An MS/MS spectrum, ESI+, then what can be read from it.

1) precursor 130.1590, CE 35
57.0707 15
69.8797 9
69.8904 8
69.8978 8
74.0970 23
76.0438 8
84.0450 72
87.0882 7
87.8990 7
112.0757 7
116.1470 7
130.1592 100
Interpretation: The ion is C8H20N+. The spectrum may be mixed. Retention 770 s.

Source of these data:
Acquired on: Q Exactive
Preparation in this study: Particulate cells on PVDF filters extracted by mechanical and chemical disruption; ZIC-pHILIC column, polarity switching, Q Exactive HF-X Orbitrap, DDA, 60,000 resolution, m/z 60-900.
Time: 0 hours
Material: marine particulate matter on filter
Latitude and longitude as deposited: 48.15 N, 123.01 W
Dose: 90 nM
Setting: Puget Sound seawater, 8 m depth, summer
Method: HILIC positive mode DDA
Treatment: 13C7,15N-labelled homarine
Title: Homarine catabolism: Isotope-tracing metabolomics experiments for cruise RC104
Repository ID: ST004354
